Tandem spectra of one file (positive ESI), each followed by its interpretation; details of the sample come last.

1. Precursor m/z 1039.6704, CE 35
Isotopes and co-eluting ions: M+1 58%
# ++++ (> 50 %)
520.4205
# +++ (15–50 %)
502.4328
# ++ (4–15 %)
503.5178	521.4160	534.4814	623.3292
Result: Ion formula probably C52H101N2O14P2+. Another ion of the same compound would help confirm this. Much of the strong signal is not assigned to this ion. Observed at 4986 s.

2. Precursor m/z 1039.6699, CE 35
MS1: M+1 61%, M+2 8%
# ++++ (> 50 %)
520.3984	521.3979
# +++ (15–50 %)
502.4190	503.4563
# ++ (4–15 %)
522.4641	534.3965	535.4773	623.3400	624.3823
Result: Ion formula probably C52H101N2O14P2+. Another ion of the same compound would help confirm this. Much of the strong signal is not assigned to this ion. Observed at 4990 s.

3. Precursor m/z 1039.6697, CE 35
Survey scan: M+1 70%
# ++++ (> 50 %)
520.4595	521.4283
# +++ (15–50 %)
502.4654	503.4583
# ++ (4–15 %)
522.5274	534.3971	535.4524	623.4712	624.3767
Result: Ion formula probably C52H101N2O14P2+. Another ion of the same compound would help confirm this. Much of the strong signal is not assigned to this ion. Observed at 4992 s.

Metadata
Listed for the study as a whole: Petroselinum crispum, blank sample
Acquired on: LTQ-FT (Thermo Fisher Scientific)
Sample metadata: treatment: cultivation shelf grown; tissue: root; organism: Petroselinum crispum
Title: LC-MS analysis of parsley
